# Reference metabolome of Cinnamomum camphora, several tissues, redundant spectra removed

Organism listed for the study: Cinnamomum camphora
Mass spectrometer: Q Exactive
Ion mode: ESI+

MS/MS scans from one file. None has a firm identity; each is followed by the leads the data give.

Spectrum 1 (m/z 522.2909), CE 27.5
m/z 69.0342;0.13 [C4H5O+] / 69.0706;0.11 [C5H9+] / 73.0291;0.17 [C3H5O2+] / 81.0705;0.13 [C6H9+] / 85.0289;0.27 [C4H5O2+] / 91.0546;0.11 [C7H7+] / 95.0861;0.09 [C7H11+] / 97.0287;0.21 [C5H5O2+] / 105.0702;0.17 [C8H9+] / 107.0858;0.08 [C8H11+] / 115.0391;0.10 [C5H7O3+] / 119.0857;0.43 [C9H11+] / 121.1012;0.09 [C9H13+] / 123.1169;0.21 [C9H15+] / 127.0390;0.10 [C6H7O3+] / 133.0497;0.14 [C5H9O4+] / 133.1012;0.42 [C10H13+] / 137.0596;0.30 [C8H9O2+] / 145.0496;0.12 [C6H9O4+] / 147.0439;0.11 [C9H7O2+] / 161.0600;0.08 [C10H9O2+] / 163.0600;0.10 [C6H11O5+] / 167.0703;0.14 [C9H11O3+] / 175.1481;1.00 [C13H19+] / 181.0498;0.09 [C9H9O4+] / 193.1589;0.15 [C13H21O+] / 207.0639;0.12 / 259.0811;0.12 [C11H15O7+] / 295.1010;0.10 / 340.1302;0.14 / 341.1376;0.19 / 342.1458;0.08 / 357.1317;0.15 / 360.1558;0.14 / 372.1565;0.78 / 389.1577;0.09.
Result: Ion formula probably C24H44NO11+. Confidence 0.61.
Structure candidates for C24H40O11 [M+NH4]+, most likely first: CC1=C(CCC(C)OC2OC(COC3OCC(O)C(O)C3O)C(O)C(O)C2O)C(C)(C)CC(=O)C1, p=0.05; 4,7-Megastigmadiene-3,9-diol 9-[apiosyl-(1->6)-glucoside], CC1=CC(O)CC(C)(C)C1C=CC(C)OC1OC(COC2OCC(O)(CO)C2O)C(O)C(O)C1O, p=0.04; CC1=CC(=O)C(C)(C)CC1CCC(C)OC1OC(COC2OCC(O)C(O)C2O)C(O)C(O)C1O, p=0.04; something else, p=0.87

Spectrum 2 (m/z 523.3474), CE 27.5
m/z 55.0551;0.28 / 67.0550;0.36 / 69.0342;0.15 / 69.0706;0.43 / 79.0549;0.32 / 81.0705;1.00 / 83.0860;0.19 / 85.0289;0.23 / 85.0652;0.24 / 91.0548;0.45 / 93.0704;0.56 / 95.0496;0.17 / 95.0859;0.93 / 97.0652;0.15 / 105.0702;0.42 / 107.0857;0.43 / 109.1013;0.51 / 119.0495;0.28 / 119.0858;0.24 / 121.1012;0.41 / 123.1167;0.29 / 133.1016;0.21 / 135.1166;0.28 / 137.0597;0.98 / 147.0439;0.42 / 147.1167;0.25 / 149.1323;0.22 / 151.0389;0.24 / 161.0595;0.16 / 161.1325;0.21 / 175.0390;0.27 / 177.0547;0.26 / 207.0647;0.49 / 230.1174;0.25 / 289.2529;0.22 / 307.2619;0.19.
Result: Formula candidates: C26H51O10+ (82% of fragment height). Top candidate: [M+H]+ of C26H50O10. Under C26H51O10+: main product ions: 207.0647 C11H11O4+, 177.0547 C10H9O3+, 175.0390 C10H7O3+, 161.1325 C12H17+, 161.0595 C10H9O2+, 151.0389 C8H7O3+, 149.1323 C11H17+, 147.1167 C11H15+, 147.0439 C9H7O2+, 137.0597 C8H9O2+, 135.1166 C10H15+, 133.1016 C10H13+, 123.1167 C9H15+, 121.1012 C9H13+, 119.0858 C9H11+, 119.0495 C8H7O+, 109.1013 C8H13+, 107.0857 C8H11+, 105.0702 C8H9+, 97.0652 C6H9O+, 95.0859 C7H11+, 95.0496 C6H7O+, 93.0704 C7H9+, 91.0548 C7H7+, 85.0652 C5H9O+, 85.0289 C4H5O2+, 83.0860 C6H11+, 81.0705 C6H9+, 79.0549 C6H7+, 69.0706 C5H9+, 69.0342 C4H5O+, 67.0550 C5H7+, 55.0551 C4H7+.

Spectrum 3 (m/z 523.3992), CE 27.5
m/z 55.0551;0.19 [C4H7+] / 57.0344;0.08 [C3H5O+] / 57.0707;0.51 [C4H9+] / 67.0550;0.31 [C5H7+] / 69.0706;0.15 [C5H9+] / 71.0863;0.36 [C5H11+] / 79.0549;0.21 [C6H7+] / 81.0341;0.44 [C5H5O+] / 81.0705;0.43 [C6H9+] / 83.0496;0.10 [C5H7O+] / 83.0861;0.30 [C6H11+] / 85.0290;0.24 [C4H5O2+] / 85.1018;0.16 [C6H13+] / 91.0548;0.22 [C7H7+] / 93.0704;0.14 [C7H9+] / 95.0496;0.19 [C6H7O+] / 95.0860;0.32 [C7H11+] / 97.1016;0.10 [C7H13+] / 105.0703;0.21 [C8H9+] / 107.0856;0.06 [C8H11+] / 109.1014;0.14 [C8H13+] / 111.0808;0.07 [C7H11O+] / 119.0857;0.12 [C9H11+] / 123.1170;0.07 [C9H15+] / 129.0698;0.09 [C10H9+] / 131.0858;0.09 [C10H11+] / 133.1009;0.06 [C10H13+] / 147.1168;0.11 [C11H15+] / 157.1016;0.09 [C12H13+] / 165.0909;0.10 [C10H13O2+] / 175.1118;0.12 [C12H15O+] / 193.1224;0.51 [C12H17O2+] / 211.1328;0.49 [C12H19O3+] / 239.2362;0.07 [C16H31O+] / 313.2735;0.06 [C19H37O3+] / 523.3991;1.00 [C31H55O6+ precursor].
Result: Ion formula probably C31H55O6+. Confidence 0.81.

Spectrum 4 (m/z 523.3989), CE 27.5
m/z 55.0551;0.12 [C4H7+] / 57.0344;0.07 [C3H5O+] / 57.0707;0.39 [C4H9+] / 67.0550;0.22 [C5H7+] / 69.0706;0.10 [C5H9+] / 71.0862;0.27 [C5H11+] / 79.0549;0.14 [C6H7+] / 81.0341;0.36 [C5H5O+] / 81.0705;0.31 [C6H9+] / 83.0497;0.04 [C5H7O+] / 83.0861;0.25 [C6H11+] / 85.0290;0.18 [C4H5O2+] / 85.1018;0.15 [C6H13+] / 91.0547;0.16 [C7H7+] / 93.0704;0.10 [C7H9+] / 95.0496;0.14 [C6H7O+] / 95.0860;0.28 [C7H11+] / 97.1017;0.07 [C7H13+] / 105.0701;0.10 [C8H9+] / 109.1015;0.13 [C8H13+] / 111.0806;0.07 [C7H11O+] / 119.0857;0.12 [C9H11+] / 121.1012;0.07 [C9H13+] / 123.1171;0.06 [C9H15+] / 129.0701;0.05 [C10H9+] / 131.0856;0.06 [C10H11+] / 133.1013;0.06 [C10H13+] / 147.1169;0.08 [C11H15+] / 157.1013;0.07 [C12H13+] / 175.1119;0.10 [C12H15O+] / 193.1224;0.50 [C12H17O2+] / 211.1326;0.54 [C12H19O3+] / 239.2371;0.07 [C16H31O+] / 267.1599;0.06 [C15H23O4+] / 313.2736;0.07 [C19H37O3+] / 523.3989;1.00 [C31H55O6+ precursor].
Result: Ion formula probably C31H55O6+. Confidence 0.81.

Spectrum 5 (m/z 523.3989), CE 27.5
m/z 55.0550;0.15 [C4H7+] / 57.0344;0.06 [C3H5O+] / 57.0707;0.34 [C4H9+] / 67.0549;0.24 [C5H7+] / 69.0705;0.10 [C5H9+] / 69.9458;0.07 / 71.0862;0.26 [C5H11+] / 79.0548;0.15 [C6H7+] / 81.0341;0.34 [C5H5O+] / 81.0704;0.30 [C6H9+] / 83.0498;0.05 [C5H7O+] / 83.0861;0.23 [C6H11+] / 85.0289;0.20 [C4H5O2+] / 85.1017;0.16 [C6H13+] / 91.0546;0.19 [C7H7+] / 93.0702;0.09 [C7H9+] / 95.0496;0.16 [C6H7O+] / 95.0860;0.26 [C7H11+] / 97.1017;0.08 [C7H13+] / 105.0701;0.12 [C8H9+] / 109.1014;0.11 [C8H13+] / 111.0807;0.07 [C7H11O+] / 119.0859;0.11 [C9H11+] / 121.1015;0.06 [C9H13+] / 123.1169;0.06 [C9H15+] / 129.0698;0.06 [C10H9+] / 131.0854;0.06 [C10H11+] / 133.1012;0.05 [C10H13+] / 147.1166;0.07 [C11H15+] / 157.1010;0.09 [C12H13+] / 175.1122;0.09 [C12H15O+] / 193.1222;0.46 [C12H17O2+] / 211.1326;0.54 [C12H19O3+] / 239.2363;0.07 [C16H31O+] / 267.1592;0.05 [C15H23O4+] / 523.3988;1.00 [C31H55O6+ precursor].
Result: Ion formula probably C31H55O6+. Confidence 0.81.

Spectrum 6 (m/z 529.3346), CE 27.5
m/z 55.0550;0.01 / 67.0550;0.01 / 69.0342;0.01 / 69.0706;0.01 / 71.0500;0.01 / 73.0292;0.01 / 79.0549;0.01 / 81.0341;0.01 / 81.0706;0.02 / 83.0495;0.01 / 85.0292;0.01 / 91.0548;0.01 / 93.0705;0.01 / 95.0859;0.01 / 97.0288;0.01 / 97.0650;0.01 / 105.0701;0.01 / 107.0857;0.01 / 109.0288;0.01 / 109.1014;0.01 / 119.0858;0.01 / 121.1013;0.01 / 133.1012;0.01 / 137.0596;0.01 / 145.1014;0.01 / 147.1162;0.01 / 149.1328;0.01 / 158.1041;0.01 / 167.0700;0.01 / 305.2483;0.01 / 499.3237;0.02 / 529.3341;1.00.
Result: Losses from the precursor: CH2O to 499.3237. Low-mass fragments fit 149.1328 C11H17+, 145.1014 C11H13+, 133.1012 C10H13+, 121.1013 C9H13+, 119.0858 C9H11+, 109.1014 C8H13+, 109.0288 C6H5O2+, 107.0857 C8H11+, 105.0701 C8H9+, 97.0650 C6H9O+, 97.0288 C5H5O2+, 95.0859 C7H11+, 93.0705 C7H9+, 91.0548 C7H7+, 83.0495 C5H7O+. Commonly read as 91.0548 (benzyl or tropylium), though other structures fit.

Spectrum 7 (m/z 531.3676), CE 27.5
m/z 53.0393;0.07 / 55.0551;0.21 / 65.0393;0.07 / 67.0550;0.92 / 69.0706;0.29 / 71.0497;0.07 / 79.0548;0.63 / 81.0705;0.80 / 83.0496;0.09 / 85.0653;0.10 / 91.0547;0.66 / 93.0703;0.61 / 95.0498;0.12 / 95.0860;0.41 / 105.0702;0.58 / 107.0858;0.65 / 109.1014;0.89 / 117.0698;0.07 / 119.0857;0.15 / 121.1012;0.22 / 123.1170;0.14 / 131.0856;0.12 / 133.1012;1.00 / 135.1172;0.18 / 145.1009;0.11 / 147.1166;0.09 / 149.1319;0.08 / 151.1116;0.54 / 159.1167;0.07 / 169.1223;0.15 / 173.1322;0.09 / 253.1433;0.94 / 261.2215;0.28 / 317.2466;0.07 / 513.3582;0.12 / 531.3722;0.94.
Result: Losses from the precursor: H2O to 513.3582. Low-mass fragments fit 173.1322 C13H17+, 169.1223 C10H17O2+, 159.1167 C12H15+, 151.1116 C10H15O+, 147.1166 C11H15+, 145.1009 C11H13+, 135.1172 C10H15+, 133.1012 C10H13+, 131.0856 C10H11+, 123.1170 C9H15+, 121.1012 C9H13+, 119.0857 C9H11+, 117.0698 C9H9+, 109.1014 C8H13+, 107.0858 C8H11+, 105.0702 C8H9+, 95.0860 C7H11+, 93.0703 C7H9+, 91.0547 C7H7+, 85.0653 C5H9O+, 83.0496 C5H7O+, 79.0548 C6H7+, 71.0497 C4H7O+. Commonly read as 91.0547 (benzyl or tropylium), though other structures fit.

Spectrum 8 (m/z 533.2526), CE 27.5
m/z 67.0549;0.06 [C5H7+] / 79.0546;0.07 [C6H7+] / 81.0705;0.06 [C6H9+] / 91.0547;0.05 [C7H7+] / 93.0704;0.07 [C7H9+] / 105.0705;0.07 [C8H9+] / 151.0751;0.26 [C9H11O2+] / 161.0598;0.05 [C10H9O2+] / 165.0548;0.06 [C9H9O3+] / 165.0907;0.08 [C10H13O2+] / 171.0803;0.06 [C12H11O+] / 176.0826;0.08 / 185.0963;0.05 [C13H13O+] / 187.0752;0.12 [C12H11O2+] / 188.0832;0.05 / 189.0909;0.09 [C12H13O2+] / 197.0963;0.06 [C14H13O+] / 199.0755;0.05 [C13H11O2+] / 201.0910;0.08 [C13H13O2+] / 202.0986;1.00 [C13H14O2+•] / 212.1191;0.05 / 215.1064;0.16 [C14H15O2+] / 216.1141;0.08 / 217.1220;0.51 [C14H17O2+] / 228.1148;0.07 / 241.1230;0.08 [C16H17O2+] / 243.1377;0.24 [C16H19O2+] / 245.1181;0.07 [C15H17O3+] / 259.1327;0.92 [C16H19O3+] / 273.1113;0.11 / 287.1274;0.28 [C17H19O4+] / 323.1287;0.07 [C20H19O4+] / 355.1542;0.06 [C21H23O5+] / 395.1824;0.06 / 501.2271;0.07 [C31H33O6+ (loss of CH4O)] / 533.2542;0.26 [C32H37O7+ precursor].
Result: Ion formula probably C32H37O7+. Confidence 0.57.

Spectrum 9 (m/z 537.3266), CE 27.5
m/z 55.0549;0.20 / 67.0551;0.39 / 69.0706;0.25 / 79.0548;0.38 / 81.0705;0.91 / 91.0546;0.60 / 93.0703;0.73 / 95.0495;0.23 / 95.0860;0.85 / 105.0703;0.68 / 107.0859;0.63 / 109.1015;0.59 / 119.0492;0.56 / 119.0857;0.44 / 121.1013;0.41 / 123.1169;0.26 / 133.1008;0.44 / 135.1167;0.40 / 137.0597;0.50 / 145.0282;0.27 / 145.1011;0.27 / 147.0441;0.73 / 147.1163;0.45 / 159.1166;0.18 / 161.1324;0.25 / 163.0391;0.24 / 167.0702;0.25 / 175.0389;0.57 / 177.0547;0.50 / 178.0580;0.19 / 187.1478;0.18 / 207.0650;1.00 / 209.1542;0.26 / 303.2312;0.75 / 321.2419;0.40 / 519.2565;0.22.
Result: Low-mass fragments fit 161.1324 C12H17+, 159.1166 C12H15+, 145.1011 C11H13+, 135.1167 C10H15+, 133.1008 C10H13+, 123.1169 C9H15+, 121.1013 C9H13+, 119.0857 C9H11+, 109.1015 C8H13+, 107.0859 C8H11+, 105.0703 C8H9+, 95.0860 C7H11+, 95.0495 C6H7O+, 93.0703 C7H9+, 91.0546 C7H7+, 81.0705 C6H9+, 79.0548 C6H7+. Commonly read as 91.0546 (benzyl or tropylium), though other structures fit.

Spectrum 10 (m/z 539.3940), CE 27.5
m/z 55.0552;0.33 [C4H7+] / 57.0707;0.51 [C4H9+] / 67.0549;0.40 [C5H7+] / 69.0707;0.26 [C5H9+] / 71.0862;0.47 [C5H11+] / 79.0549;0.44 [C6H7+] / 81.0706;0.50 [C6H9+] / 83.0495;0.10 [C5H7O+] / 83.0860;0.24 [C6H11+] / 85.1019;0.19 [C6H13+] / 91.0548;0.32 [C7H7+] / 93.0704;0.44 [C7H9+] / 95.0493;0.14 [C6H7O+] / 95.0860;0.50 [C7H11+] / 97.0655;0.13 [C6H9O+] / 105.0703;0.21 [C8H9+] / 107.0858;0.33 [C8H11+] / 109.1018;0.18 [C8H13+] / 111.0444;0.10 [C6H7O2+] / 117.0703;0.21 [C9H9+] / 119.0854;0.20 [C9H11+] / 121.1015;0.17 [C9H13+] / 131.0858;0.12 [C10H11+] / 133.1014;0.11 [C10H13+] / 135.1169;0.31 [C10H15+] / 143.0857;0.11 [C11H11+] / 145.1012;0.31 [C11H13+] / 155.0852;0.17 [C12H11+] / 163.1120;0.42 [C11H15O+] / 169.1013;0.10 [C13H13+] / 181.1226;0.16 [C11H17O2+] / 227.1277;0.74 [C12H19O4+] / 239.2363;0.11 [C16H31O+] / 283.1525;0.34 / 313.2737;1.00 [C19H37O3+] / 521.3809;0.55.
Result: Ion formula probably C31H55O7+.

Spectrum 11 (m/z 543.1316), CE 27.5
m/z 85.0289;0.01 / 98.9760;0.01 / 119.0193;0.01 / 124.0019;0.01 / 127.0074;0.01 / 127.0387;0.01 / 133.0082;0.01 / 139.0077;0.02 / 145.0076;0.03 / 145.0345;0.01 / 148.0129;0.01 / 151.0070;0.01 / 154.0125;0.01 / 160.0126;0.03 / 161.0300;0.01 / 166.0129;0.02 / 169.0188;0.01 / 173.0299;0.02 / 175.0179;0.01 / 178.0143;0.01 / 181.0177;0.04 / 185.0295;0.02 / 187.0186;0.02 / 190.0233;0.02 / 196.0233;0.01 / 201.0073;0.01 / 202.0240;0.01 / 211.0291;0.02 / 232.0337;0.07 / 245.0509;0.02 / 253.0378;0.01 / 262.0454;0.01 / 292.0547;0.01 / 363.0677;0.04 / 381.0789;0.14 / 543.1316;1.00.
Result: Losses from the precursor: C6H10O5 to 381.0789, C6H12O6 to 363.0677. Low-mass fragments fit 127.0387 C6H7O3+, 85.0289 C4H5O2+.

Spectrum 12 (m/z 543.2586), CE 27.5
m/z 55.0550;0.02 / 59.0499;0.08 [C3H7O+] / 79.0548;0.05 [C6H7+] / 81.0703;0.02 / 85.0653;0.05 [C5H9O+] / 91.0547;0.05 [C7H7+] / 93.0703;0.03 / 95.0496;0.02 / 103.0545;0.03 / 105.0703;0.09 [C8H9+] / 107.0861;0.03 / 121.0649;0.07 [C8H9O+] / 125.0962;0.02 / 131.0492;0.06 [C9H7O+] / 133.0649;0.02 / 135.0807;0.03 / 146.0728;0.03 / 147.0436;0.03 / 149.0596;0.05 [C9H9O2+] / 151.0753;0.11 [C9H11O2+] / 161.0596;1.00 [C10H9O2+] / 162.0670;0.03 / 163.0751;0.05 [C10H11O2+] / 175.0756;0.03 / 177.0911;0.03 / 179.0702;0.05 [C10H11O3+] / 189.0545;0.05 [C11H9O3+] / 193.0860;0.02 / 194.0936;0.22 [C11H14O3+•] / 195.1014;0.02 / 205.0857;0.12 [C12H13O3+] / 206.0576;0.05 / 207.0657;0.04 [C11H11O4+] / 227.1063;0.04 [C15H15O2+] / 245.1176;0.06 [C15H17O3+].
Result: Ion formula probably C30H39O9+. Confidence 0.76.

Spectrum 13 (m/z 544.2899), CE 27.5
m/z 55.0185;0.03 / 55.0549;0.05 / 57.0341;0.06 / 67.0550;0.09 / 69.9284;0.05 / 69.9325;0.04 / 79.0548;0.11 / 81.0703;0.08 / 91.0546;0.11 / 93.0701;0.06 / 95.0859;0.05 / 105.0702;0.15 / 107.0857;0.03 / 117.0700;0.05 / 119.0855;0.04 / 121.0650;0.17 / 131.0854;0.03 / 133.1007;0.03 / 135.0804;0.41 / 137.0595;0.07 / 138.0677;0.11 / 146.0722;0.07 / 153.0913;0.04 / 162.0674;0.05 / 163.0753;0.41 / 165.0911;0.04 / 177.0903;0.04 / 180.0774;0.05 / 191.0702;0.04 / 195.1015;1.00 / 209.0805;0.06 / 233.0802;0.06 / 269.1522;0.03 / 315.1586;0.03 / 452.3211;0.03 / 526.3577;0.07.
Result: Formula candidates: C30H42NO8+ (76% of fragment height). Under C30H42NO8+: main product ions: 233.0802 C13H13O4+, 209.0805 C11H13O4+, 195.1015 C11H15O3+, 177.0903 C11H13O2+, 163.0753 C10H11O2+, 153.0913 C9H13O2+, 137.0595 C8H9O2+, 135.0804 C9H11O+, 121.0650 C8H9O+, 117.0700 C9H9+, 105.0702 C8H9+, 95.0859 C7H11+, 93.0701 C7H9+, 91.0546 C7H7+, 81.0703 C6H9+, 79.0548 C6H7+, 67.0550 C5H7+, 57.0341 C3H5O+, 55.0549 C4H7+.

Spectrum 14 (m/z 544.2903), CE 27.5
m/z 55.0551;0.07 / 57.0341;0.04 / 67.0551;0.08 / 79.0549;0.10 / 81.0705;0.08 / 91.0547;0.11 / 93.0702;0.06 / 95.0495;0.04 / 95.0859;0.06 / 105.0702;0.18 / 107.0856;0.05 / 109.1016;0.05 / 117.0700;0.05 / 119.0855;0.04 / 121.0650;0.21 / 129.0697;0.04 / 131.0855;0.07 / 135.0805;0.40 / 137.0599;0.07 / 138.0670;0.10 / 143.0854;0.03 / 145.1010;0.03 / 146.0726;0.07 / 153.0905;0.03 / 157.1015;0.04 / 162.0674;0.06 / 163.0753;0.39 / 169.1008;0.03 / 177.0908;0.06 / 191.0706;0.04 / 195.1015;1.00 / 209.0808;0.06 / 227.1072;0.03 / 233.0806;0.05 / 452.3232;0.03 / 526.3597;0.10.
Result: Formula candidates: C30H42NO8+ (80% of fragment height). Under C30H42NO8+: assigned ions: 233.0806 C13H13O4+, 209.0808 C11H13O4+, 195.1015 C11H15O3+, 191.0706 C11H11O3+, 177.0908 C11H13O2+, 163.0753 C10H11O2+, 157.1015 C12H13+, 137.0599 C8H9O2+, 135.0805 C9H11O+, 131.0855 C10H11+, 129.0697 C10H9+, 121.0650 C8H9O+, 119.0855 C9H11+, 117.0700 C9H9+, 109.1016 C8H13+, 107.0856 C8H11+, 105.0702 C8H9+, 95.0859 C7H11+, 93.0702 C7H9+, 91.0547 C7H7+, 81.0705 C6H9+, 79.0549 C6H7+, 67.0551 C5H7+, 57.0341 C3H5O+, 55.0551 C4H7+.

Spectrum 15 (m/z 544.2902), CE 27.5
m/z 67.0548;0.20 [C5H7+] / 69.0705;0.28 [C5H9+] / 79.0548;0.32 [C6H7+] / 81.0706;0.28 [C6H9+] / 91.0547;0.32 [C7H7+] / 93.0701;0.24 [C7H9+] / 105.0703;0.46 [C8H9+] / 107.0856;0.38 [C8H11+] / 119.0855;0.25 [C9H11+] / 121.0647;0.33 [C8H9O+] / 133.1011;0.16 [C10H13+] / 135.0802;0.44 [C9H11O+] / 146.0720;0.18 [C10H10O+•] / 149.0596;0.30 [C9H9O2+] / 151.0758;0.15 [C9H11O2+] / 163.0753;0.91 [C10H11O2+] / 165.0907;0.21 [C10H13O2+] / 175.0754;0.20 [C11H11O2+] / 177.0545;0.37 [C10H9O3+] / 177.0912;0.34 [C11H13O2+] / 187.0751;0.23 [C12H11O2+] / 191.0695;0.54 [C11H11O3+] / 191.1069;0.29 [C12H15O2+] / 195.1013;0.60 [C11H15O3+] / 201.0912;0.17 [C13H13O2+] / 205.0857;0.24 [C12H13O3+] / 209.0799;0.17 / 209.0965;0.17 [C15H13O+] / 212.0831;0.45 [C14H12O2+•] / 227.1065;0.81 [C15H15O2+] / 233.0814;0.29 [C13H13O4+] / 255.1011;0.72 [C16H15O3+] / 269.1534;1.00 [C18H21O2+] / 297.1482;0.99 [C19H21O3+] / 491.2422;0.23 [C30H35O6+ (loss of 2 H2O + NH3)] / 526.3605;0.19.
Result: Likely formula C30H38O8 ([M+NH4]+, ion C30H42NO8+). Confidence 0.85.

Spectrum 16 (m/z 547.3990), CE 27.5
m/z 55.0551;0.30 [C4H7+] / 57.0345;0.10 [C3H5O+] / 57.0707;0.10 [C4H9+] / 67.0550;0.97 [C5H7+] / 69.0707;0.21 [C5H9+] / 71.0500;0.08 [C4H7O+] / 79.0549;0.43 [C6H7+] / 81.0341;0.43 [C5H5O+] / 81.0705;0.85 [C6H9+] / 83.0499;0.11 [C5H7O+] / 83.0862;0.28 [C6H11+] / 85.0290;0.22 [C4H5O2+] / 91.0547;0.41 [C7H7+] / 93.0704;0.36 [C7H9+] / 95.0496;0.26 [C6H7O+] / 95.0860;0.57 [C7H11+] / 97.0656;0.07 [C6H9O+] / 97.1016;0.11 [C7H13+] / 105.0703;0.32 [C8H9+] / 107.0858;0.18 [C8H11+] / 109.1015;0.24 [C8H13+] / 111.0810;0.10 [C7H11O+] / 119.0858;0.24 [C9H11+] / 121.1012;0.16 [C9H13+] / 123.1171;0.12 [C9H15+] / 129.0694;0.09 [C10H9+] / 131.0857;0.12 [C10H11+] / 133.1012;0.14 [C10H13+] / 135.1171;0.09 [C10H15+] / 147.1165;0.16 [C11H15+] / 157.1013;0.12 [C12H13+] / 175.1116;0.14 [C12H15O+] / 193.1226;0.47 [C12H17O2+] / 211.1329;0.50 [C12H19O3+] / 529.3883;0.14 [C33H53O5+ (loss of H2O)] / 547.4021;1.00 [C33H55O6+ precursor].
Result: Ion formula probably C33H55O6+. Confidence 0.85.
